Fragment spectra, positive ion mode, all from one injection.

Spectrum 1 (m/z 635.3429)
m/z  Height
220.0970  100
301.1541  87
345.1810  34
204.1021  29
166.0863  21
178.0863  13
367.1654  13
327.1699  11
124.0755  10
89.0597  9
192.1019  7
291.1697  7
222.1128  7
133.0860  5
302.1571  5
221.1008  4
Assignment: Low-mass fragments fit 124.0755 C7H10NO+, 89.0597 C4H9O2+. Formula: undetermined. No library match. Retention time: 275 s.

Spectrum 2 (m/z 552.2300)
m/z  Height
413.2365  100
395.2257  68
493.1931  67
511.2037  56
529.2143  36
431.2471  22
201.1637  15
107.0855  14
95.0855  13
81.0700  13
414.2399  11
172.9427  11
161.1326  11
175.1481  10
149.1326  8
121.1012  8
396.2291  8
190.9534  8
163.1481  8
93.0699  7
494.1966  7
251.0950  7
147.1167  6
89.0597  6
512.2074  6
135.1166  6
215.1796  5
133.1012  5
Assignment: Low-mass fragments fit 163.1481 C12H19+, 161.1326 C12H17+, 149.1326 C11H17+, 147.1167 C11H15+, 135.1166 C10H15+, 121.1012 C9H13+, 107.0855 C8H11+, 95.0855 C7H11+, 93.0699 C7H9+, 89.0597 C4H9O2+, 81.0700 C6H9+. Formula: undetermined. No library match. Retention time: 276 s.

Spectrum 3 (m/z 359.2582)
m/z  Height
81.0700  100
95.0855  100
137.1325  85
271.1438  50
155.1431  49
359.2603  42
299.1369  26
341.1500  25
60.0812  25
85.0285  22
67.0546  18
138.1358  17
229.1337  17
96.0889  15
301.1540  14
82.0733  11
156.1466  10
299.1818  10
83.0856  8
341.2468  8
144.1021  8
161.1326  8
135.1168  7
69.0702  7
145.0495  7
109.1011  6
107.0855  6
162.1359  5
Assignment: Ion formula C23H35O3+; adduct and structure open. This scan alone may not settle the call. Retention time: 276 s.
Structure candidates for C23H34O3 [M+H]+, most likely first: CC12CCCCC1CCC1C2CCC2(C)C3CCC12OC1OC(=O)CC13: 0.07 | CC12CCCCC1CCC1C2CCC2(C)C1CCC2(O)C1=CC(=O)OC1: 0.04 | CC12CCCCC1CCC1C2CC2OCC23C(C2COC(=O)C2)CCC13: 0.03 | something else: 0.86
Assigned peaks: 67.0546 C5H7+ | 69.0702 C5H9+ | 81.0700 C6H9+ | 83.0856 C6H11+ | 85.0285 C4H5O2+ | 95.0855 C7H11+ | 107.0855 C8H11+ | 109.1011 C8H13+ | 135.1168 C10H15+ | 137.1325 C10H17+ | 155.1431 C10H19O+ | 161.1326 C12H17+ loss of C11H18O3 | 341.2468 C23H33O2+ loss of H2O | 359.2603 C23H35O3+ precursor

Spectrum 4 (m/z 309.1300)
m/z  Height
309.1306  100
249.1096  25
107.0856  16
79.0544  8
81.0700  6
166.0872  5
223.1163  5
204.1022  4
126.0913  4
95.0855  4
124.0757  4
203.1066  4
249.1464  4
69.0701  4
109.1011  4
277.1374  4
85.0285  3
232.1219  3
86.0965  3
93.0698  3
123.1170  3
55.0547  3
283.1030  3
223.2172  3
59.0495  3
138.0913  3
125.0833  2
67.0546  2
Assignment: Neutral losses: C2H4O2 to 249.1096. Low-mass fragments fit 123.1170 C9H15+, 109.1011 C8H13+, 107.0856 C8H11+, 95.0855 C7H11+, 93.0698 C7H9+, 86.0965 C5H12N+, 85.0285 C4H5O2+, 81.0700 C6H9+, 79.0544 C6H7+, 69.0701 C5H9+, 67.0546 C5H7+, 59.0495 C3H7O+, 55.0547 C4H7+. Formula candidates: C12H25N2O3S2+ 0.08. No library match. Retention time: 276 s.

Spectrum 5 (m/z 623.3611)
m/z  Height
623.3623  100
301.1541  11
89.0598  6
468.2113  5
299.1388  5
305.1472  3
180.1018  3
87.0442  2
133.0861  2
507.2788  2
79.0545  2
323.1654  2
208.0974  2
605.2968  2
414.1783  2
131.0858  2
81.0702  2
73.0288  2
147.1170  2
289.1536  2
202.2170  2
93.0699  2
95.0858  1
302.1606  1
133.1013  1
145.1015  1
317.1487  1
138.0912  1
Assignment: Ion formula probably C28H56NaO13+. Another ion of the same compound would help confirm this. Retention time: 277 s.

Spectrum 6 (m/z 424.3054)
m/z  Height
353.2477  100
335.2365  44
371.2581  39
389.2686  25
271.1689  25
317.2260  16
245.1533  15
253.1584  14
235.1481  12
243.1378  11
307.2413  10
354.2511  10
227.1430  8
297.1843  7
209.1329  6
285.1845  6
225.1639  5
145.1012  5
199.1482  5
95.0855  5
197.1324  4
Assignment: Tentatively 7-Ketodeoxycholic acid, CC(CCC(=O)O)C1CCC2C3C(=O)CC4CC(O)CCC4(C)C3CC(O)C12C (C24H38O5, [M+NH4]+). Likely class: Steroids and steroid derivatives. Retention time: 277 s.
Structure candidates for C24H38O5 [M+NH4]+, most likely first: 7-Ketodeoxycholic acid, CC(CCC(=O)O)C1CCC2C3C(=O)CC4CC(O)CCC4(C)C3CC(O)C12C: 0.67 | something else: 0.33
Assigned peaks: 95.0855 C7H11+ | 145.1012 C11H13+ | 197.1324 C15H17+ | 199.1482 C15H19+ | 209.1329 C16H17+ | 225.1639 C17H21+ loss of C7H21NO5 | 227.1430 C16H19O+ loss of C8H23NO4 | 307.2413 C23H31+ loss of CH11NO5 | 335.2365 C24H31O+ loss of H11NO4 | 353.2477 C24H33O2+ loss of H9NO3 | 371.2581 C24H35O3+ loss of 2 H2O + NH3 | 389.2686 C24H37O4+ loss of H2O + NH3

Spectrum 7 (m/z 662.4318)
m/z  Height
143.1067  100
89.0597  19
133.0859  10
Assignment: [M+NH4]+ of C30H60O14, probably CCCCCC(=O)OCCOCCOCCOCCOCCOCCOCCOCCOCCOCCOCCOCCO. Likely class: Fatty Acyls. Retention time: 278 s.
Structure candidates for C30H60O14 [M+NH4]+, most likely first: CCCCCC(=O)OCCOCCOCCOCCOCCOCCOCCOCCOCCOCCOCCOCCO: 0.74 | something else: 0.26
Assigned peaks: 89.0597 C4H9O2+ (piece *CCOCCO) | 143.1067 C8H15O2+ (piece *CCOC(=O)CCCCC)

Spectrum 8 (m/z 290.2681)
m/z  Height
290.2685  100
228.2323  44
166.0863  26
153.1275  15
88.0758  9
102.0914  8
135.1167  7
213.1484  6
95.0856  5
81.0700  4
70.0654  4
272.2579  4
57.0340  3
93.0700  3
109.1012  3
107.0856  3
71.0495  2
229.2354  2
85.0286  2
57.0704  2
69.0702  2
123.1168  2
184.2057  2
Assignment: [M+H]+ of C16H35NO3; probably 2-[decyl-[2-(2-hydroxyethoxy)ethyl]amino]ethanol, CCCCCCCCCCN(CCO)CCOCCO or a near isomer. Retention time: 279 s.
Structure candidates for C16H35NO3 [M+H]+, most likely first: 2-[decyl-[2-(2-hydroxyethoxy)ethyl]amino]ethanol, CCCCCCCCCCN(CCO)CCOCCO: 0.71 | something else: 0.29
Assigned peaks: 57.0340 C3H5O+ | 57.0704 C4H9+ | 69.0702 C5H9+ | 70.0654 C4H8N+ | 71.0495 C4H7O+ | 81.0700 C6H9+ | 85.0286 C4H5O2+ | 88.0758 C4H10NO+ | 93.0700 C7H9+ loss of C9H27NO3 | 95.0856 C7H11+ loss of C9H25NO3 | 102.0914 C5H12NO+ loss of C11H24O2 | 107.0856 C8H11+ loss of C8H25NO3 | 109.1012 C8H13+ loss of C8H23NO3 | 123.1168 C9H15+ loss of C7H21NO3 | 135.1167 C10H15+ loss of C6H21NO3 | 153.1275 C10H17O+ loss of C6H19NO2 | 184.2057 C12H26N+ loss of C4H10O3 | 228.2323 C14H30NO+ loss of C2H6O2 | 272.2579 C16H34NO2+ loss of H2O | 290.2685 C16H36NO3+ precursor

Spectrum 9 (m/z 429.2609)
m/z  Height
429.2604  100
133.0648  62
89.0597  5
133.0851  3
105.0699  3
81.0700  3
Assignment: Ion formula probably C24H38NaO5+. Retention time: 280 s.
Assigned peaks: 81.0700 C6H9+ | 105.0699 C8H9+ | 133.0648 C9H9O+ | 429.2604 C24H38NaO5+ precursor

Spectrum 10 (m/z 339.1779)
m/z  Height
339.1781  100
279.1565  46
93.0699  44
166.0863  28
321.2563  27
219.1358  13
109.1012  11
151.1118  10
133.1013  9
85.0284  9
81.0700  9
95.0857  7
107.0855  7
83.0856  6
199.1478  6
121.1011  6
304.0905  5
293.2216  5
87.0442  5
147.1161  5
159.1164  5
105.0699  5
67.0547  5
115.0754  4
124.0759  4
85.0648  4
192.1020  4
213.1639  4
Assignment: C16H28NaO6+; most likely C16H28O6 as [M+Na]+. No structure assigned. This scan alone may not settle the call. Retention time: 282 s.
Assigned peaks: 67.0547 C5H7+ | 81.0700 C6H9+ | 83.0856 C6H11+ | 85.0284 C4H5O2+ | 85.0648 C5H9O+ | 87.0442 C4H7O2+ | 93.0699 C7H9+ | 95.0857 C7H11+ | 105.0699 C8H9+ | 107.0855 C8H11+ | 109.1012 C8H13+ | 115.0754 C6H11O2+ | 121.1011 C9H13+ | 147.1161 C11H15+ loss of C5H13NaO6 | 151.1118 C10H15O+ loss of C6H13NaO5 | 159.1164 C12H15+ loss of C4H13NaO6 | 199.1478 C15H19+ loss of CH9NaO6 | 219.1358 C12H20NaO2+ loss of C4H8O4 | 279.1565 C14H24NaO4+ loss of C2H4O2 | 339.1781 C16H28NaO6+ precursor

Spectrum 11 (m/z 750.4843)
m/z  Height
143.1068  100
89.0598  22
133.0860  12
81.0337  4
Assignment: C34H72NO16+; most likely C34H68O16 as [M+NH4]+. No structure assigned. Retention time: 282 s.
Structure candidates for C34H68O16 [M+NH4]+, most likely first: CCCCCC(=O)OCCOCCOCCOCCOCCOCCOCCOCCOCCOCCOCCOCCOCCOCCO (in silico): 0.20 | something else: 0.80
Assigned peaks: 81.0337 C5H5O+ | 89.0598 C4H9O2+ | 143.1068 C8H15O2+

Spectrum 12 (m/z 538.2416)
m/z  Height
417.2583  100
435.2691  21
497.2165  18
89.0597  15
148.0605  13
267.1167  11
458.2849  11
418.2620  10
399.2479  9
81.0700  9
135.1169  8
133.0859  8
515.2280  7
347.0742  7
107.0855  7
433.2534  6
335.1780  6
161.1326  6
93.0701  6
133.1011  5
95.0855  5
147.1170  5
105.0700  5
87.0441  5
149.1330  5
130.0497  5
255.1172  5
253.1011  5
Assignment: Neutral losses: SO3 to 458.2849. Low-mass fragments fit 161.1326 C12H17+, 148.0605 C5H10NO4+, 147.1170 C11H15+, 135.1169 C10H15+, 107.0855 C8H11+, 105.0700 C8H9+, 95.0855 C7H11+, 93.0701 C7H9+, 89.0597 C4H9O2+, 87.0441 C4H7O2+, 81.0700 C6H9+. Often a marker: 89.0597 (polyethylene glycol unit); isomers are possible. Formula: undetermined. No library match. Retention time: 282 s.

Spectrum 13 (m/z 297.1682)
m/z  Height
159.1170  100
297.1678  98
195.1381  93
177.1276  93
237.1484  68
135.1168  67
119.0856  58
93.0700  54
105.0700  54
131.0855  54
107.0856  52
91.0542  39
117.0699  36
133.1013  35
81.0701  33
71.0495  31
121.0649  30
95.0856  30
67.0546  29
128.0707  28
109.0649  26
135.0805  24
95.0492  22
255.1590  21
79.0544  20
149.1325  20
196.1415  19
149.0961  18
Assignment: Neutral losses: C2H2O to 255.1590, C2H4O2 to 237.1484. Low-mass fragments fit 159.1170 C12H15+, 149.1325 C11H17+, 149.0961 C10H13O+, 135.1168 C10H15+, 135.0805 C9H11O+, 131.0855 C10H11+, 121.0649 C8H9O+, 119.0856 C9H11+, 117.0699 C9H9+, 109.0649 C7H9O+, 107.0856 C8H11+, 105.0700 C8H9+, 95.0856 C7H11+, 95.0492 C6H7O+, 93.0700 C7H9+, 91.0542 C7H7+, 81.0701 C6H9+, 79.0544 C6H7+, 71.0495 C4H7O+, 67.0546 C5H7+. Often a marker: 91.0542 (benzyl or tropylium); isomers are possible. Formula: undetermined. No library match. Retention time: 282 s.

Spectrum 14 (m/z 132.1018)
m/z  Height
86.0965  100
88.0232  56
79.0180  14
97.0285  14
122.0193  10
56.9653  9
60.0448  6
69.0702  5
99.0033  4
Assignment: Tentatively Leucine, CC(C)CC(N)C(=O)O or a related isomer (C6H13NO2, [M+H]+). Likely class: Carboxylic acids and derivatives. Retention time: 283 s.
Structure candidates for C6H13NO2 [M+H]+, most likely first: Leucine, CC(C)CC(N)C(=O)O: 0.50 | Isoleucine, CCC(C)C(N)C(=O)O: 0.08 | Norleucine, CCCCC(N)C(=O)O: 0.03 | something else: 0.39
Assigned peaks: 60.0448 C2H6NO+ loss of C4H8O | 69.0702 C5H9+ loss of CH5NO2 | 86.0965 C5H12N+ loss of CH2O2

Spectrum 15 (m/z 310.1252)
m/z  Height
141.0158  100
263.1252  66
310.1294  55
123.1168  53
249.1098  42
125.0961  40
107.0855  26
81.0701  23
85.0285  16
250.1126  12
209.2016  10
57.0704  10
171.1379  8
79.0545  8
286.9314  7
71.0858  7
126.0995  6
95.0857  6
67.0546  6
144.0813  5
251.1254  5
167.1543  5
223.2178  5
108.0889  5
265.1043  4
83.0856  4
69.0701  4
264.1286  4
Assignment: Low-mass fragments fit 171.1379 C10H19O2+, 144.0813 C10H10N+, 125.0961 C8H13O+, 123.1168 C9H15+, 107.0855 C8H11+, 95.0857 C7H11+, 85.0285 C4H5O2+, 81.0701 C6H9+, 79.0545 C6H7+, 71.0858 C5H11+, 67.0546 C5H7+, 57.0704 C4H9+. Formula: undetermined. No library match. Retention time: 283 s.

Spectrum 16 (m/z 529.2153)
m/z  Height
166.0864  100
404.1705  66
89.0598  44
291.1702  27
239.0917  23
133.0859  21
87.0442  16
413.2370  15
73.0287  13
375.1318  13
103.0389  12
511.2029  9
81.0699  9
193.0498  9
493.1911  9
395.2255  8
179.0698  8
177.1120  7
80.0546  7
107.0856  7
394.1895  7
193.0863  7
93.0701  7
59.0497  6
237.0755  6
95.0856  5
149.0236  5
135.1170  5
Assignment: Low-mass fragments fit 107.0856 C8H11+, 103.0389 C4H7O3+, 95.0856 C7H11+, 93.0701 C7H9+, 89.0598 C4H9O2+, 87.0442 C4H7O2+, 81.0699 C6H9+, 73.0287 C3H5O2+, 59.0497 C3H7O+. Often a marker: 89.0598 (polyethylene glycol unit); isomers are possible. Formula: undetermined. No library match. Retention time: 284 s.

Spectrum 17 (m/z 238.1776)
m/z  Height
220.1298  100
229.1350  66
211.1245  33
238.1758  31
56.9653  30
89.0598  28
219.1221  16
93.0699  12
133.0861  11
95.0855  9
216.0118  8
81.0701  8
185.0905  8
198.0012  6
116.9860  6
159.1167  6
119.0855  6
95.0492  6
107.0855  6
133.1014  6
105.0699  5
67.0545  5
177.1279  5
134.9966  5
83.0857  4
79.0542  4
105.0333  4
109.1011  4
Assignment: Ion formula C12H25NNaO2+; adduct and structure open. Another ion of the same compound would help confirm this. Retention time: 286 s.

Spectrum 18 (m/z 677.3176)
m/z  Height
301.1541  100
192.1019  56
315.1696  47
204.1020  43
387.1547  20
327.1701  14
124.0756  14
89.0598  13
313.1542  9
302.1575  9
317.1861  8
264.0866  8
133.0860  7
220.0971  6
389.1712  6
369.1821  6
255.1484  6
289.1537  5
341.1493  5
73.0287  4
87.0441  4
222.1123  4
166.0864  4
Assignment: Low-mass fragments fit 124.0756 C7H10NO+, 89.0598 C4H9O2+. Formula: undetermined. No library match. Retention time: 286 s.

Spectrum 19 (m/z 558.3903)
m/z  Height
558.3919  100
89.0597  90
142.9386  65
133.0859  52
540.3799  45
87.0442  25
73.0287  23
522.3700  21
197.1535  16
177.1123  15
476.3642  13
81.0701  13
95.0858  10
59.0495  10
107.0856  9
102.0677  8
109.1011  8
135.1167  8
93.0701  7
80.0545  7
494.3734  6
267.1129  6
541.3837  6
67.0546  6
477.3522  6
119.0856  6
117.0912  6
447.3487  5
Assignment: Ion formula probably C32H52N3O5+. This scan alone may not settle the call. Retention time: 287 s.
Assigned peaks: 59.0495 C3H7O+ | 67.0546 C5H7+ | 73.0287 C3H5O2+ | 81.0701 C6H9+ | 87.0442 C4H7O2+ | 93.0701 C7H9+ | 95.0858 C7H11+ | 107.0856 C8H11+ | 109.1011 C8H13+ | 117.0912 C6H13O2+ | 119.0856 C9H11+ | 135.1167 C10H15+ | 197.1535 C12H21O2+ | 267.1129 C16H15N2O2+ | 447.3487 C28H47O4+ loss of C4H5N3O | 476.3642 C31H46N3O+ loss of CH6O4 | 494.3734 C31H48N3O2+ loss of CH2O2 + H2O | 522.3700 C32H48N3O3+ loss of 2 H2O | 540.3799 C32H50N3O4+ loss of H2O | 558.3919 C32H52N3O5+ precursor

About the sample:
Species: Homo sapiens
Instrument: Q Exactive
Study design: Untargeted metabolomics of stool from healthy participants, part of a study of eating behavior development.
Method: C18 RP-UHPLC, Q Exactive, positive mode
Material: stool
Clinical group: healthy
Extract: ethanol-water (9:1)
Dataset: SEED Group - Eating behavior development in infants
